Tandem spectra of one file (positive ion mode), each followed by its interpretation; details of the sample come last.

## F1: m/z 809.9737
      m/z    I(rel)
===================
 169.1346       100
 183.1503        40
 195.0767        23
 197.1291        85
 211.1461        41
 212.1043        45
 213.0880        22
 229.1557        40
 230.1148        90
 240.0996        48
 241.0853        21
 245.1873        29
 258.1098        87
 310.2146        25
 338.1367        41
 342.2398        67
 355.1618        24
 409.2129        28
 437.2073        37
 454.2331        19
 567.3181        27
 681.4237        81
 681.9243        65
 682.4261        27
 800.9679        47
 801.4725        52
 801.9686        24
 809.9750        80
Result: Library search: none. No formula scored well. Retention time: 4.3 min.

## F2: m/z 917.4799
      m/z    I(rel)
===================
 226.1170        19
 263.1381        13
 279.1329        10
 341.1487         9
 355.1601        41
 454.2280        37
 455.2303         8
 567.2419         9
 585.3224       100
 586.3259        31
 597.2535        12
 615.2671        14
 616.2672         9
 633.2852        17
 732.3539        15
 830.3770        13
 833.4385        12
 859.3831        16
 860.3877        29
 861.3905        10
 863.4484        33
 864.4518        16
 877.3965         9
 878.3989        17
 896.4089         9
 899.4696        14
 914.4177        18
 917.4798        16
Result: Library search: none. No formula scored well. Precursor loses H2O to 899.4696, 3 H2O to 863.4484. Retention time: 3.5 min.

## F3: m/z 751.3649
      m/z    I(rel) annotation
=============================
  70.0656         6  C4H8N+
 136.0752        15 C8H10NO+
 166.0855        20 C9H12NO2+
 169.1331        17 C9H17N2O+
 181.0967         6 C9H13N2O2+
 197.1280        22 C10H17N2O2+
 209.0915        12 C10H13N2O3+
 233.1275        27
 234.1304         4
 261.1223        48
 262.1259         8
 263.1382        73 C14H19N2O3+
 264.1419        11
 326.1701        53
 327.1732         9
 342.1800         8
 360.1909        29
 361.1949         7
 374.1698        10
 392.1811        14
 461.2382        18
 462.2402         6
 489.2332       100
 490.2365        29
 491.2395         5
 588.3004        12
 589.3043         5
 751.3644        98 C38H51N6O10+ precursor
Result: [M+H]+ of C38H50N6O10; probably CC(C)C(NC(=O)C1CCCN1C(=O)C(N)Cc1ccc(O)cc1)C(=O)NC(CCC(=O)O)C(=O)N1CCCC1C(=O)NC(Cc1ccccc1)C(=O)O or a near isomer. Class: Carboxylic acids and derivatives. Estimated probability 0.77. Retention time: 3.5 min.
Candidates for C38H50N6O10 [M+H]+, with the chance of each: 0.77 CC(C)C(NC(=O)C1CCCN1C(=O)C(N)Cc1ccc(O)cc1)C(=O)NC(CCC(=O)O)C(=O)N1CCCC1C(=O)NC(Cc1ccccc1)C(=O)O; 0.23 other

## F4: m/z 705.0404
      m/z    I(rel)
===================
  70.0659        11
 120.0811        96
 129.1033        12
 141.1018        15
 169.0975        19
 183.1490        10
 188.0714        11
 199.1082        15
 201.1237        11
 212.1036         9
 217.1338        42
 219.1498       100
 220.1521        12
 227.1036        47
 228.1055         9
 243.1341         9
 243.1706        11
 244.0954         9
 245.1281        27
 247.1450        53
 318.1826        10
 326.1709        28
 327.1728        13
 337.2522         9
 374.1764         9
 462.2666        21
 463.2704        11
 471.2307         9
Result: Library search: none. No formula scored well. Low-mass fragments fit 70.0659 C4H8N+. Retention time: 4.0 min.

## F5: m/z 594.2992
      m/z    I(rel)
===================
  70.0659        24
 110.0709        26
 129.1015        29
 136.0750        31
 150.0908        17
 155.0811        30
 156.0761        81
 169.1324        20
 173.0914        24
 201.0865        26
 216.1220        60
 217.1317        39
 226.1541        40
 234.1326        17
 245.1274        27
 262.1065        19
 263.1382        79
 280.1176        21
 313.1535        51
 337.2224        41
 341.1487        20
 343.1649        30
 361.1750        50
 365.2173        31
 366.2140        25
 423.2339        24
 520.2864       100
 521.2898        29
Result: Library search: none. No formula scored well. Low-mass fragments fit 70.0659 C4H8N+. Retention time: 3.4 min.

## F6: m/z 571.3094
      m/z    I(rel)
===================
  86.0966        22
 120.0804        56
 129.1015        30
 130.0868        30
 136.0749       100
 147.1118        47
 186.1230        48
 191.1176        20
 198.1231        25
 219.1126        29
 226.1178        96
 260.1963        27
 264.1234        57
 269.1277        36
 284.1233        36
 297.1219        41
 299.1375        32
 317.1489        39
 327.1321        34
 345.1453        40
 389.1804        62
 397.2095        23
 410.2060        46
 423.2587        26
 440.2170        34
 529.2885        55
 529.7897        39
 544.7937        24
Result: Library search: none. Candidate ion formulas, none certain: C25H43N6O9+, score 0.11. Low-mass fragments fit 147.1118 C6H15N2O2+, 86.0966 C5H12N+. Retention time: 3.6 min.

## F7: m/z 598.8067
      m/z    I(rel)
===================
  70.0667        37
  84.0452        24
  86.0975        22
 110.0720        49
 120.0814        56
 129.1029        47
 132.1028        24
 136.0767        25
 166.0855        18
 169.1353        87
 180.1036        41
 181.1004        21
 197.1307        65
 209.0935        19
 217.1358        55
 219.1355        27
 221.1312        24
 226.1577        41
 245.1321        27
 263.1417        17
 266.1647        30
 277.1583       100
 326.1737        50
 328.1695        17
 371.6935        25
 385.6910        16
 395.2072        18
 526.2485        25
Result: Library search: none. No formula scored well. Low-mass fragments fit 169.1353 C9H17N2O+, 86.0975 C5H12N+, 84.0452 C4H6NO+, 70.0667 C4H8N+. Retention time: 3.6 min.

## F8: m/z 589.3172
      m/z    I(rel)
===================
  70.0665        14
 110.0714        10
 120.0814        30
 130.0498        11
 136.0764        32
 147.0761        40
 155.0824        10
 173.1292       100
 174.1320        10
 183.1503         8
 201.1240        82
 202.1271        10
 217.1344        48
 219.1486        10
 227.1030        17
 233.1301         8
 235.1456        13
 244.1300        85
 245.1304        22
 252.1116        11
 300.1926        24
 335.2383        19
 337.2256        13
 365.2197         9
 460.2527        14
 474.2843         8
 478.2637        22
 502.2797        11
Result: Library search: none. No formula scored well. Low-mass fragments fit 70.0665 C4H8N+. Retention time: 3.9 min.

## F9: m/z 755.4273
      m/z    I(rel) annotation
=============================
 115.0860         6 C5H11N2O+
 198.1228        11
 226.1176        58
 227.1205         7
 258.1075         6
 327.1650         5
 355.1600        80
 356.1631        15
 357.1729         6
 372.1861         4
 396.2230         5
 412.1817         4
 426.2338        10
 437.2015         4
 454.2283        50
 455.2309        13
 497.2699         6
 525.2650        22
 526.2684         6
 567.3117         5
 568.2977         9
 585.3221       100
 586.3249        34
 587.3274         6
 596.3383         9
 624.3331        28
 625.3359        10
 755.4269        15 C34H59N8O11+ precursor
Result: Likely formula C34H58N8O11 ([M+H]+, ion C34H59N8O11+). A better scan would help confirm this. Estimated probability 0.70. Retention time: 3.5 min.

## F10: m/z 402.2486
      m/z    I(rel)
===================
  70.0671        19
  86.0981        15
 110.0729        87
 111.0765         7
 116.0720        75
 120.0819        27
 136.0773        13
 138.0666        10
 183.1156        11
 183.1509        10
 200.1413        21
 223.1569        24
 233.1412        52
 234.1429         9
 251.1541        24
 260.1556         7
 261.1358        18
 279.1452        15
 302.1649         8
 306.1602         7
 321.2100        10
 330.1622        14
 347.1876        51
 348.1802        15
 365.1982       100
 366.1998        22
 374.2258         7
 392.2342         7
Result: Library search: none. No formula scored well. Low-mass fragments fit 116.0720 C5H10NO2+. Retention time: 3.7 min.

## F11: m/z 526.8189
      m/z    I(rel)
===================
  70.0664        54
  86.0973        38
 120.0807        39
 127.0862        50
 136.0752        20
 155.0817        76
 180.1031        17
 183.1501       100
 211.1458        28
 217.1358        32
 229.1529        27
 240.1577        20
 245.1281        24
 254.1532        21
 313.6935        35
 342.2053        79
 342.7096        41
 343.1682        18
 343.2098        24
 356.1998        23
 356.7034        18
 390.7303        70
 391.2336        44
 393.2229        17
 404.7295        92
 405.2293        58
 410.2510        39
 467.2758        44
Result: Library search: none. No formula scored well. Low-mass fragments fit 86.0973 C5H12N+, 70.0664 C4H8N+. Retention time: 3.9 min.

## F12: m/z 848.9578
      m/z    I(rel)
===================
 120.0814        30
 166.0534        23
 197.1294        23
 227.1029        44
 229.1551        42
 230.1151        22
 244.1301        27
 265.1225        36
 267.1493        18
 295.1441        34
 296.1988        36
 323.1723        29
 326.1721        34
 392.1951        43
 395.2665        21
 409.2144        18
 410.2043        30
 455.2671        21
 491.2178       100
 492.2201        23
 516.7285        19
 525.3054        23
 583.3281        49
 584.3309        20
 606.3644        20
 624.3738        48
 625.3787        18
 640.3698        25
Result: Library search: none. No formula scored well. Retention time: 4.2 min.

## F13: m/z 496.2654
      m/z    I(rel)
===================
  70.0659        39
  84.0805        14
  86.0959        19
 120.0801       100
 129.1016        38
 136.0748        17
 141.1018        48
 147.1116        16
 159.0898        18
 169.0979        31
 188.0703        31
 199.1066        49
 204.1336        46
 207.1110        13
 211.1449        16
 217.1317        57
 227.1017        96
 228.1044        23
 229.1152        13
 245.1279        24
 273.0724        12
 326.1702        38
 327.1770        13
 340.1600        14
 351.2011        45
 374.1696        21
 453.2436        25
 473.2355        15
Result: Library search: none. No formula scored well. Low-mass fragments fit 147.1116 C6H15N2O2+, 86.0959 C5H12N+, 84.0805 C5H10N+, 70.0659 C4H8N+. Retention time: 3.6 min.

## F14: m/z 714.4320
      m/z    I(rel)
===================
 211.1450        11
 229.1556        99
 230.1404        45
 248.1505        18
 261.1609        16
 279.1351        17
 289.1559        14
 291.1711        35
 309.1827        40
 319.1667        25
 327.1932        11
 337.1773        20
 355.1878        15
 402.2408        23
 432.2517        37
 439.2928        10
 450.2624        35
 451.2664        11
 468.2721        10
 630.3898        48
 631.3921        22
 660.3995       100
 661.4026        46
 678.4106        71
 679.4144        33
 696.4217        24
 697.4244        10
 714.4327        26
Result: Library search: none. No formula scored well. Precursor loses H2O to 696.4217, 2 H2O to 678.4106, 3 H2O to 660.3995. Retention time: 3.9 min.

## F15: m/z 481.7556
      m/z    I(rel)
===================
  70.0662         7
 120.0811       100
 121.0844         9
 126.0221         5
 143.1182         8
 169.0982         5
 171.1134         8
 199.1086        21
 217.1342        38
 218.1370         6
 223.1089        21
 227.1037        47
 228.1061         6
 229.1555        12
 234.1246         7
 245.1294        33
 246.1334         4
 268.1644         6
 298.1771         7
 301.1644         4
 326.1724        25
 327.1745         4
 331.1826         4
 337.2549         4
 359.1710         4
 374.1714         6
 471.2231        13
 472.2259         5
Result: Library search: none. No formula scored well. Low-mass fragments fit 70.0662 C4H8N+. Retention time: 4.1 min.

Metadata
Source: Mus musculus
Instrument: impact
Sample: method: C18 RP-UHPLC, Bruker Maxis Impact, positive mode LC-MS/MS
